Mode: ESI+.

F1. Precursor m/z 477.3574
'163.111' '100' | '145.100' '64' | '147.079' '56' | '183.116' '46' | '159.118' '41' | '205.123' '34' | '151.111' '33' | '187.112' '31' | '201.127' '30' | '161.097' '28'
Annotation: Tentative composition C29H49O5+. Estimated probability 0.88. RT = 4.7 min.
Peak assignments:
  147.079 = C10H11O+
  151.111 = C10H15O+
  163.111 = C11H15O+
  183.116 = C14H15+
  187.112 = C13H15O+
  201.127 = C14H17O+

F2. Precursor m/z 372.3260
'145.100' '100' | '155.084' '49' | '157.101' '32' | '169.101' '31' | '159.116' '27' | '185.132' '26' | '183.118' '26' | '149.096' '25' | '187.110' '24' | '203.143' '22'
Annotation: Tentative composition C25H42NO+. Estimated probability 0.53. RT = 4.7 min.
Peak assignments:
  149.096 = C10H13O+
  155.084 = C12H11+
  169.101 = C13H13+
  185.132 = C14H17+
  187.110 = C13H15O+
  203.143 = C14H19O+

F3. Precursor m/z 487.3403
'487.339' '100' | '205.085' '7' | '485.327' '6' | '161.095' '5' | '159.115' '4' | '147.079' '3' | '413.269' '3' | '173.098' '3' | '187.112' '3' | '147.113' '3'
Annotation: No confident formula. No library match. RT = 4.7 min

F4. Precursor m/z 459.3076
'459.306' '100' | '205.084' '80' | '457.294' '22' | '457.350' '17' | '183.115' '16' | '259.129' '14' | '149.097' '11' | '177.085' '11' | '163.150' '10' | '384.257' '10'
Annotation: No confident formula. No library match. RT = 4.8 min

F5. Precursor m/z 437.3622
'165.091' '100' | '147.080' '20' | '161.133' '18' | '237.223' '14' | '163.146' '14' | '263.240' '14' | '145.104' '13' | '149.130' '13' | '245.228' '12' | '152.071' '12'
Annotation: Tentative composition C27H49O4+. Estimated probability 0.61. RT = 4.8 min.
Peak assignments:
  147.080 = C10H11O+
  165.091 = C10H13O2+

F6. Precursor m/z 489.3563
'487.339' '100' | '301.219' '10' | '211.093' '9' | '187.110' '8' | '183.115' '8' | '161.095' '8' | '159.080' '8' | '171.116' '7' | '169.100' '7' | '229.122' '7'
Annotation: Tentative composition C30H49O5+. A better scan would help confirm this. RT = 4.8 min

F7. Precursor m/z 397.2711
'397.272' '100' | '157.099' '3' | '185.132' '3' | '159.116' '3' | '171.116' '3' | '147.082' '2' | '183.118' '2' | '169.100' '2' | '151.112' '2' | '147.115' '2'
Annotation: Tentative composition C24H38NaO3+. Estimated probability 0.89. RT = 4.9 min.
Peak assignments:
  147.115 = C11H15+
  151.112 = C10H15O+
  169.100 = C13H13+
  171.116 = C13H15+
  185.132 = C14H17+
  397.272 = precursor

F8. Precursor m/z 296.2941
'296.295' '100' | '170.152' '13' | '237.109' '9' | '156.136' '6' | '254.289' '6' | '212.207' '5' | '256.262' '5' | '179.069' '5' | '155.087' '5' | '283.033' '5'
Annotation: Tentative composition C19H38NO+. A better scan would help confirm this. RT = 5.0 min

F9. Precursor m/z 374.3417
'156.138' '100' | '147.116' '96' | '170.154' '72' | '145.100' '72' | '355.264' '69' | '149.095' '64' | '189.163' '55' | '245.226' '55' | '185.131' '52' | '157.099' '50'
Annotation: [M+H]+ of C25H43NO; probably amylamine-C20:4, CCCCCC=CCC=CCC=CCC=CCCCC(=O)NCCCCC or a near isomer. Estimated probability 0.72. RT = 5.1 min.
Peak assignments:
  147.116 = C11H15+
  149.095 = C10H13O+
  156.138 = C9H18NO+
  170.154 = C10H20NO+
  185.131 = C14H17+
  189.163 = C14H21+
  245.226 = C18H29+

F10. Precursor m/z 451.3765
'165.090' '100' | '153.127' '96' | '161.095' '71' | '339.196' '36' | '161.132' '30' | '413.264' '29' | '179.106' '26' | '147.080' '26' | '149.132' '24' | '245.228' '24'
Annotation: Tentative composition C28H51O4+. Estimated probability 0.58. RT = 5.1 min.
Peak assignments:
  147.080 = C10H11O+
  153.127 = C10H17O+
  161.095 = C11H13O+
  165.090 = C10H13O2+
  179.106 = C11H15O2+

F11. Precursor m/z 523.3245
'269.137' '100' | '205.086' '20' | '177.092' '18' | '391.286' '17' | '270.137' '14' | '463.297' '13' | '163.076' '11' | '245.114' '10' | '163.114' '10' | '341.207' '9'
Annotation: [M+Na]+ of C27H48O8; a weak lead is 2,3-diacetyloxypropyl 12-acetyloxyoctadecanoate, CCCCCCC(CCCCCCCCCCC(=O)OCC(COC(C)=O)OC(C)=O)OC(C)=O or something close to it. A better scan would help confirm this. Estimated probability 0.51. RT = 5.1 min.
Peak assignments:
  205.086 = C12H13O3+
  245.114 = C13H18NaO3+
  269.137 = C14H21O5+
Structure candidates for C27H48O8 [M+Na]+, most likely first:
  2,3-diacetyloxypropyl 12-acetyloxyoctadecanoate, CCCCCCC(CCCCCCCCCCC(=O)OCC(COC(C)=O)OC(C)=O)OC(C)=O 0.34
  1,3-diacetyloxypropan-2-yl 12-acetyloxyoctadecanoate, CCCCCCC(CCCCCCCCCCC(=O)OC(COC(C)=O)COC(C)=O)OC(C)=O 0.06
  CCCCCCCC(CCCCCCCCCC(=O)OCC(COC(C)=O)OC(C)=O)OC(C)=O 0.06
  2,3-diacetyloxypropyl 3-acetyloxyoctadecanoate, CCCCCCCCCCCCCCCC(CC(=O)OCC(COC(C)=O)OC(C)=O)OC(C)=O 0.03
  not listed 0.51

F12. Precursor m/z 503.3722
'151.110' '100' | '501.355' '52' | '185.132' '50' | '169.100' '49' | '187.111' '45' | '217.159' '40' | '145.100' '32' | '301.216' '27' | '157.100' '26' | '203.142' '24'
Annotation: Tentative composition C31H51O5+. Estimated probability 0.79. RT = 5.2 min.
Peak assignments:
  151.110 = C10H15O+
  169.100 = C13H13+
  185.132 = C14H17+
  187.111 = C13H15O+
  203.142 = C14H19O+
  301.216 = C20H29O2+

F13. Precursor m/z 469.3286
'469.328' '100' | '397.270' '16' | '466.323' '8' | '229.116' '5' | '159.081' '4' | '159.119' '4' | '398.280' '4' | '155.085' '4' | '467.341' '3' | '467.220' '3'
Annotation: Tentative composition C28H46NaO4+. RT = 5.3 min

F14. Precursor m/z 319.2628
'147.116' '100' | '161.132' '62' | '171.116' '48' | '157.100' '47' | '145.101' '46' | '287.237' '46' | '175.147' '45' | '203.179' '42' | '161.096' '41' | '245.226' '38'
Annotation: Tentatively the lipid FA 20:4 methyl ester (C21H34O2, [M+H]+). Estimated probability 0.66. RT = 5.3 min.
Peak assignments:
  147.116 = C11H15+
  161.096 = C11H13O+
  171.116 = C13H15+
  175.147 = C13H19+
  203.179 = C15H23+
  245.226 = C18H29+
  287.237 = C20H31O+

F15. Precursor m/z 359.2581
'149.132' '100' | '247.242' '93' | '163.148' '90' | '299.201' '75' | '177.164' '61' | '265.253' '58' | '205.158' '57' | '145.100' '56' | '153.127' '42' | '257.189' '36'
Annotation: Tentative composition C23H35O3+. Estimated probability 0.82. RT = 5.3 min.
Peak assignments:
  153.127 = C10H17O+
  163.148 = C12H19+
  177.164 = C13H21+
  205.158 = C14H21O+
  247.242 = C18H31+
  257.189 = C18H25O+

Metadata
MS platform: maXis
Preparation in this study: Chemically synthesized acyl ester mixtures; LC-MS/MS on Bruker maXis HD Q-ToF, Kinetex polar C18 column, water/acetonitrile with 0.1% formic acid gradient, positive mode.
Sample: method: LC-MS/MS, maXis Q-ToF, positive mode; run type: standard; material: synthetic acyl ester mixture with fatty acid C20:4
Project: Synthetic mixtures of acyl esters
